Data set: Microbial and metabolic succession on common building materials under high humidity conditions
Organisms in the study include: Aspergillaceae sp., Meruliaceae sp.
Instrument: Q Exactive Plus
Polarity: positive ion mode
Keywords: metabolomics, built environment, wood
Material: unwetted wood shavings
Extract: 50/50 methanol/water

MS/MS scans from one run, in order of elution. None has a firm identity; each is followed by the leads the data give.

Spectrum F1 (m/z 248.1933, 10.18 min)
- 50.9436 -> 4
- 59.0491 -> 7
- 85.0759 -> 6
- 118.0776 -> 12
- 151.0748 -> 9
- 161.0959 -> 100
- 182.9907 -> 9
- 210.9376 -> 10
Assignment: No formula scored well. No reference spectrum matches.

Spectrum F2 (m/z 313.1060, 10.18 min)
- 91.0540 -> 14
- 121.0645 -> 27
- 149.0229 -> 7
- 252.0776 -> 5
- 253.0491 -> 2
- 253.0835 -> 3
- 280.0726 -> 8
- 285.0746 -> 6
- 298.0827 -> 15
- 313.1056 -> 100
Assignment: Best ion formula, uncertain: C18H17O5+.
Annotated peaks: 91.0540 C7H7+ | 121.0645 C8H9O+ loss of C10H8O4 | 149.0229 C8H5O3+ loss of C10H12O2 | 252.0776 C16H12O3+• | 253.0491 C15H9O4+ loss of C3H8O | 280.0726 C17H12O4+• | 285.0746 C16H13O5+ loss of C2H4 | 298.0827 C17H14O5+• | 313.1056 C18H17O5+ precursor

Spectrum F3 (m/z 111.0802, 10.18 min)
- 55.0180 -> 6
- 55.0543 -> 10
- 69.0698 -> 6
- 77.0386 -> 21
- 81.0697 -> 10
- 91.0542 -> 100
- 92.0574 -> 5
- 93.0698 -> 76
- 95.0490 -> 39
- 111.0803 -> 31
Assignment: C7H11O+; most likely C7H10O as [M+H]+. No structure assigned.
Annotated peaks: 55.0180 C3H3O+ loss of C4H8 | 55.0543 C4H7+ loss of C3H4O | 69.0698 C5H9+ loss of C2H2O | 77.0386 C6H5+ loss of CH6O | 81.0697 C6H9+ loss of CH2O | 93.0698 C7H9+ loss of H2O | 95.0490 C6H7O+ loss of CH4 | 111.0803 C7H11O+ precursor

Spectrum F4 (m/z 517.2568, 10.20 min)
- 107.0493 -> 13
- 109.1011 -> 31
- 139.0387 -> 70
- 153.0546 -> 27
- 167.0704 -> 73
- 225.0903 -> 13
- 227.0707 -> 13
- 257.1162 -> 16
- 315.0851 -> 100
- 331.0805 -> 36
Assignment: Low-mass fragments fit 167.0704 C9H11O3+, 153.0546 C8H9O3+, 139.0387 C7H7O3+, 109.1011 C8H13+, 107.0493 C7H7O+. No formula scored well. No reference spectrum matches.

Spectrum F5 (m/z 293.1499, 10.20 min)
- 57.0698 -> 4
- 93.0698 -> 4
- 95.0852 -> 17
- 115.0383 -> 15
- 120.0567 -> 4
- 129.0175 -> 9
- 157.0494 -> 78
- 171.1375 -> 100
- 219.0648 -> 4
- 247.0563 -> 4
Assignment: Low-mass fragments fit 115.0383 C5H7O3+, 95.0852 C7H11+. No formula scored well. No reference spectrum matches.

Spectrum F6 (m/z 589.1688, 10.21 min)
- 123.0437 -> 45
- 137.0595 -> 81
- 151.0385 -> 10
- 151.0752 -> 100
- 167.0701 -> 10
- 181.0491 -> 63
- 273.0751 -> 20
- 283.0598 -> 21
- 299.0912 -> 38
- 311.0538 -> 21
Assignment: Low-mass fragments fit 123.0437 C7H7O2+. No formula scored well. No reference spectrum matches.

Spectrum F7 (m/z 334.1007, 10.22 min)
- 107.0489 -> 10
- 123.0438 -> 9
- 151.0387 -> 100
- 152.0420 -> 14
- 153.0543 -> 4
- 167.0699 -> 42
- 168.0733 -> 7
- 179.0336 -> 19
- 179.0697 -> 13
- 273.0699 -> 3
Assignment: C17H17O7+; most likely C17H16O7 as [M+H]+. No structure assigned. What was isolated is the M+1 isotope of that ion.

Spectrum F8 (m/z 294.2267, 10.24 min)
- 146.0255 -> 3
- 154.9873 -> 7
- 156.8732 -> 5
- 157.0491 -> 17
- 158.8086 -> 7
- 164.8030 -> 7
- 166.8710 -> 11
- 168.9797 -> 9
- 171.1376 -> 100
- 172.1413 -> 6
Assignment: Best ion formula, uncertain: C14H32NO5+. This ion alone may not settle the call. Much of the strong signal is not assigned to this ion.

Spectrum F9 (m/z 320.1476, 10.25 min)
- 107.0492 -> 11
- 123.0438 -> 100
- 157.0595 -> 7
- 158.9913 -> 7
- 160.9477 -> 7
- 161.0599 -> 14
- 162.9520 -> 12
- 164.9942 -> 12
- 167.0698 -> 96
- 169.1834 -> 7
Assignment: Low-mass fragments fit 123.0438 C7H7O2+, 107.0492 C7H7O+. No formula scored well. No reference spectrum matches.

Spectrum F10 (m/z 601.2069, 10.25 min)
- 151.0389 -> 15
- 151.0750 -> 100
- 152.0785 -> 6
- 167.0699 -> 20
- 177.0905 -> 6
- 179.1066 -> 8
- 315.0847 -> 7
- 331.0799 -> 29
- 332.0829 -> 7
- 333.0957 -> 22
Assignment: Candidate ion formulas, none certain: C34H33O10+ (score 0.70, explains 93%). The first would be C34H32O10 as [M+H]+. If C34H33O10+: main product ions: 333.0957 C17H17O7+, 331.0799 C17H15O7+, 315.0847 C17H15O6+, 179.1066 C11H15O2+, 177.0905 C11H13O2+, 167.0699 C9H11O3+, 151.0750 C9H11O2+, 151.0389 C8H7O3+. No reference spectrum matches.

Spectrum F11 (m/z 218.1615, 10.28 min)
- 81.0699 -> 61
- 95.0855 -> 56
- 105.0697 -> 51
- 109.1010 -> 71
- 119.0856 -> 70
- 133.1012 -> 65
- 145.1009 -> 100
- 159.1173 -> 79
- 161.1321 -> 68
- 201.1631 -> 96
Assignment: Low-mass fragments fit 109.1010 C8H13+, 95.0855 C7H11+, 81.0699 C6H9+. No formula scored well. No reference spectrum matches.

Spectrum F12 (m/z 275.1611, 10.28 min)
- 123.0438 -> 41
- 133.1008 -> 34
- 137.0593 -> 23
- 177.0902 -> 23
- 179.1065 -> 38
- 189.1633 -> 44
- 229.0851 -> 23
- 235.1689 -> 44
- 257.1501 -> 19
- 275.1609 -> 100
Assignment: Best ion formula, uncertain: C15H24NaO3+.
Annotated peaks: 123.0438 C7H7O2+ loss of C8H17NaO | 133.1008 C10H13+ loss of C5H11NaO3 | 137.0593 C8H9O2+ loss of C7H15NaO | 177.0902 C11H13O2+ loss of C4H11NaO | 179.1065 C11H15O2+ loss of C4H9NaO | 189.1633 C14H21+ loss of CH3NaO3 | 235.1689 C15H23O2+ loss of HNaO | 257.1501 C15H22NaO2+ loss of H2O | 275.1609 C15H24NaO3+ precursor

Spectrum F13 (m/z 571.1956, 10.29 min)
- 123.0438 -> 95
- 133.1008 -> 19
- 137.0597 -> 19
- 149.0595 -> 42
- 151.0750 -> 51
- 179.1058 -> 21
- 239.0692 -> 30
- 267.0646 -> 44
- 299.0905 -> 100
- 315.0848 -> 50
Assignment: Candidate ion formulas, none certain: C33H31O9+ (score 0.64, explains 100%). The first would be C33H30O9 as [M+H]+. If C33H31O9+: fragments: 315.0848 C17H15O6+, 299.0905 C17H15O5+, 267.0646 C16H11O4+, 239.0692 C15H11O3+, 179.1058 C11H15O2+, 151.0750 C9H11O2+, 149.0595 C9H9O2+, 137.0597 C8H9O2+, 133.1008 C10H13+, 123.0438 C7H7O2+. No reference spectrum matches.

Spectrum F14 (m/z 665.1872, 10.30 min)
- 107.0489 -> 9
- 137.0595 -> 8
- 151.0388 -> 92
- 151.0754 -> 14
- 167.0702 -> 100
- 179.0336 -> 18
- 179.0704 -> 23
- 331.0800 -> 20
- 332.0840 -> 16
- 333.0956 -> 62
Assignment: The ion at 333.0956 would be the monomer if this is a proton-bound dimer. Low-mass fragments fit 107.0489 C7H7O+. Candidate ion formulas, none certain: C22H37N2O21+ (score 0.15, explains 98%). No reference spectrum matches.

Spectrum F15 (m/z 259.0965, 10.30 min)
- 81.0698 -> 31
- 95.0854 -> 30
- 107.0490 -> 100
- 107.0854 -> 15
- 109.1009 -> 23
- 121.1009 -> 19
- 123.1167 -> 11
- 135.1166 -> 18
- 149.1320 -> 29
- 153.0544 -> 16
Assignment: Best ion formula, uncertain: C15H15O4+.
Candidates for C15H14O4 [M+H]+, with the chance of each: Davidigenin, O=C(CCc1ccc(O)cc1)c1ccc(O)cc1O: 0.11 | 1-(2,5-dihydroxyphenyl)-3-(3-hydroxyphenyl)propan-1-one, O=C(CCc1cccc(O)c1)c1cc(O)ccc1O: 0.04 | not listed: 0.85
Annotated peaks: 81.0698 C6H9+ loss of C9H6O4 | 95.0854 C7H11+ loss of C8H4O4 | 107.0490 C7H7O+ loss of C8H8O3 | 107.0854 C8H11+ loss of C7H4O4 | 153.0544 C8H9O3+ loss of C7H6O

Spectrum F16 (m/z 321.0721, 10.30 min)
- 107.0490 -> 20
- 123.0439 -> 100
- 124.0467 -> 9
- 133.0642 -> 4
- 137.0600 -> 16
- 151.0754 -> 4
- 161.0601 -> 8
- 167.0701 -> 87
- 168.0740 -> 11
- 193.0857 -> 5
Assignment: Candidate ion formulas, none certain: C14H13N2O7+ (score 0.58, explains 89%). The first would be C14H12N2O7 as [M+H]+. If C14H13N2O7+: fragments: 193.0857 C11H13O3+, 161.0601 C10H9O2+, 137.0600 C8H9O2+, 133.0642 C9H9O+, 123.0439 C7H7O2+, 107.0490 C7H7O+. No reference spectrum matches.

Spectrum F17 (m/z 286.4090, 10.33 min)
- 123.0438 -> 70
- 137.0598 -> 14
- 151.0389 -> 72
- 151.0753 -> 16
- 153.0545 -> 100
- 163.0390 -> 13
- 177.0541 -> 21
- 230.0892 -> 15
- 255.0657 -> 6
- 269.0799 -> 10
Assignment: No formula scored well. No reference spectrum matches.

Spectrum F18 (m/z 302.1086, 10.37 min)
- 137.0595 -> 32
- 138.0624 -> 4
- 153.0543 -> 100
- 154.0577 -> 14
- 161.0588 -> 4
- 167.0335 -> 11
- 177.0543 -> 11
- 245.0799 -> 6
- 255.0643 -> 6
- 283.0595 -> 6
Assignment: No formula scored well. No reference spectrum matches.

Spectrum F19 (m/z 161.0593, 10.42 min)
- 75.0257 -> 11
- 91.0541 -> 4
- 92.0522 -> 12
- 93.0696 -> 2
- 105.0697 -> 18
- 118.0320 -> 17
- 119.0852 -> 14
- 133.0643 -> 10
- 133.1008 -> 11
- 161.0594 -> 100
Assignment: The ion is C10H9O2+. A better scan would help confirm this.

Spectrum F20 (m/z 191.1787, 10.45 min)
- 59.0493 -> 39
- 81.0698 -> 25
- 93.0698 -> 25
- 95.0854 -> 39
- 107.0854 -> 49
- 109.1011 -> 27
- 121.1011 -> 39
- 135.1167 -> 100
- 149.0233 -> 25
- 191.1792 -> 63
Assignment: Best ion formula, uncertain: C14H23+. A better scan would help confirm this.
Annotated peaks: 81.0698 C6H9+ loss of C8H14 | 93.0698 C7H9+ loss of C7H14 | 95.0854 C7H11+ loss of C7H12 | 107.0854 C8H11+ loss of C6H12 | 109.1011 C8H13+ loss of C6H10 | 121.1011 C9H13+ loss of C5H10 | 135.1167 C10H15+ loss of C4H8 | 191.1792 C14H23+ precursor

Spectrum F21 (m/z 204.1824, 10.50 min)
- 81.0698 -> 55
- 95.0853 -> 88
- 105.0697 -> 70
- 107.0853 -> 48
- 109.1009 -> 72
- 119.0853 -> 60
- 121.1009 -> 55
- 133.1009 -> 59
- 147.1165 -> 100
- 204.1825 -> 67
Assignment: C15H23+; most likely C15H24O as [M+H-H2O]+. No structure assigned. What was isolated is the M+1 isotope of that ion.

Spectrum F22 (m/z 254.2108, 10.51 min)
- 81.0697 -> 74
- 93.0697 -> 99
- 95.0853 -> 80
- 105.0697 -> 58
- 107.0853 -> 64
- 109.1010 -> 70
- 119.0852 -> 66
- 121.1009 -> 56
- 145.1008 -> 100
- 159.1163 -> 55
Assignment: C15H28NO2+; most likely C15H24O2 as [M+NH4]+. No structure assigned.
Annotated peaks: 81.0697 C6H9+ loss of C9H19NO2 | 93.0697 C7H9+ loss of C8H19NO2 | 95.0853 C7H11+ loss of C8H17NO2 | 105.0697 C8H9+ loss of C7H19NO2 | 107.0853 C8H11+ loss of C7H17NO2 | 109.1010 C8H13+ loss of C7H15NO2 | 119.0852 C9H11+ loss of C6H17NO2 | 121.1009 C9H13+ loss of C6H15NO2 | 159.1163 C12H15+ loss of C3H13NO2

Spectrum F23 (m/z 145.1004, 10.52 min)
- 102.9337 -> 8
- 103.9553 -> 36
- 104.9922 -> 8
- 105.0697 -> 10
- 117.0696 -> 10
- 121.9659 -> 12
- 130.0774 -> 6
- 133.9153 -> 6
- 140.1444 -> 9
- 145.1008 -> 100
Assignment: Best ion formula, uncertain: C11H13+. May be an in-source fragment.

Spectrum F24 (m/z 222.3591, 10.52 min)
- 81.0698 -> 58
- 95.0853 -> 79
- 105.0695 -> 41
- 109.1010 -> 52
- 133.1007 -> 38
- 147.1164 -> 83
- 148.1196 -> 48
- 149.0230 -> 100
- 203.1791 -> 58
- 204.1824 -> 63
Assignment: No formula scored well. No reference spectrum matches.

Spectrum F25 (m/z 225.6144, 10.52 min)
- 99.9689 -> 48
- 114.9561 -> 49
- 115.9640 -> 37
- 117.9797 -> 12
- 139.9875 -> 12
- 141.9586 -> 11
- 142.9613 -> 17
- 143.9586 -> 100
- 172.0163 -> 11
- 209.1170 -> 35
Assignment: Likely inorganic or metal-containing ion.

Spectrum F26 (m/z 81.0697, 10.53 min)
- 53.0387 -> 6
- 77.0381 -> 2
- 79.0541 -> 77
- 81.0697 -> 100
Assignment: The ion is C6H9+.

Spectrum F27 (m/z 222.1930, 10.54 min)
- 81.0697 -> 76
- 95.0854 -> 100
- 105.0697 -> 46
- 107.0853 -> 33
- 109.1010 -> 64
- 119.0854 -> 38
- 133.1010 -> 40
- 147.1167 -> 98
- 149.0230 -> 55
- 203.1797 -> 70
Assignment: No formula scored well. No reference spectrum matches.

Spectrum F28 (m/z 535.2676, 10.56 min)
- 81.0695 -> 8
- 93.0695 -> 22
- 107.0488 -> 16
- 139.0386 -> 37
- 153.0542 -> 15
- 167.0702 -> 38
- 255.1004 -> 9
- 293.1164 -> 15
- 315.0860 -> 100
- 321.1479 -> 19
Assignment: Candidate ion formulas, none certain: C32H39O7+ (score 0.64, explains 90%). If C32H39O7+: fragments: 321.1479 C21H21O3+, 315.0860 C17H15O6+, 293.1164 C19H17O3+, 255.1004 C16H15O3+, 167.0702 C9H11O3+, 153.0542 C8H9O3+, 139.0386 C7H7O3+, 107.0488 C7H7O+, 93.0695 C7H9+, 81.0695 C6H9+. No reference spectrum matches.

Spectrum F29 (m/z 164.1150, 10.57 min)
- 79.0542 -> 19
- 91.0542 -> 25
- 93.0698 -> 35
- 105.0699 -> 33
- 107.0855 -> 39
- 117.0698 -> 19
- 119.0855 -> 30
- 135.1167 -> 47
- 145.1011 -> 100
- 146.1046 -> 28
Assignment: Best ion formula, uncertain: C11H15O+. What was isolated is the M+1 isotope of that ion.

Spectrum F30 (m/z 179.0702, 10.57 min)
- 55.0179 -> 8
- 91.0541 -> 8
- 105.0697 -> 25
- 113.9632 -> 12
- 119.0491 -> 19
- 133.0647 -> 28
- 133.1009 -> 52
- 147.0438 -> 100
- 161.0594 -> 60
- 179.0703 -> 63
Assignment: [M+H]+ of C10H10O3; probably Coniferyl aldehyde, COc1cc(C=CC=O)ccc1O or a near isomer. Class: Phenols.
Candidates for C10H10O3 [M+H]+, with the chance of each: Coniferyl aldehyde, COc1cc(C=CC=O)ccc1O: 0.47 | 3-(3-hydroxy-4-methoxyphenyl)prop-2-enal, COc1ccc(C=CC=O)cc1O: 0.07 | 3-(2-hydroxy-3-methoxyphenyl)prop-2-enal, COc1cccc(C=CC=O)c1O: 0.04 | not listed: 0.42
Annotated peaks: 55.0179 C3H3O+ loss of C7H8O2 | 91.0541 C7H7+ loss of C3H4O3 | 105.0697 C8H9+ loss of C2H2O3 | 119.0491 C8H7O+ loss of C2H4O2 | 133.0647 C9H9O+ loss of CH2O2 | 147.0438 C9H7O2+ loss of CH4O | 161.0594 C10H9O2+ loss of H2O | 179.0703 C10H11O3+ precursor

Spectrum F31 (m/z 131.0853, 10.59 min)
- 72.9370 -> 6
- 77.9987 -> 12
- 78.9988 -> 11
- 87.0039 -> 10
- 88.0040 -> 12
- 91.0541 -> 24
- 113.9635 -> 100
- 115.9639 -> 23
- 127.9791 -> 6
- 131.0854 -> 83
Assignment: The ion is C10H11+. May be an in-source fragment. Much of the strong signal is not assigned to this ion.

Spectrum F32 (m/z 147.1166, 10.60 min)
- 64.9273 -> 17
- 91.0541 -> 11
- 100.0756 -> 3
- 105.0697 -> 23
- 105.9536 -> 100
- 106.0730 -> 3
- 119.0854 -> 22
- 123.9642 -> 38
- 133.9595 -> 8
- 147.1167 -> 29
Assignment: Best ion formula, uncertain: C11H15+. Much of the strong signal is not assigned to this ion.

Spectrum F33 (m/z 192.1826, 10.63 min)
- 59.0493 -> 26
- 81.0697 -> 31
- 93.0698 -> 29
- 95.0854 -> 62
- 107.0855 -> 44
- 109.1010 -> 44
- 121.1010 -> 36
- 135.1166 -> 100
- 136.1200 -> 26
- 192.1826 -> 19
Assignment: Best ion formula, uncertain: C14H23+. What was isolated is the M+1 isotope of that ion.

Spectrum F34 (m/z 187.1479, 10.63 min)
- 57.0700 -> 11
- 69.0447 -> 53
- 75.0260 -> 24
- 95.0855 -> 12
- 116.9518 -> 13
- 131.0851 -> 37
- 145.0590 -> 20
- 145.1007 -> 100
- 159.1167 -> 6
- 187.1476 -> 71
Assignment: The ion is C14H19+. A better scan would help confirm this.
Annotated peaks: 57.0700 C4H9+ loss of C10H10 | 95.0855 C7H11+ loss of C7H8 | 131.0851 C10H11+ loss of C4H8 | 145.1007 C11H13+ loss of C3H6 | 159.1167 C12H15+ loss of C2H4 | 187.1476 C14H19+ precursor
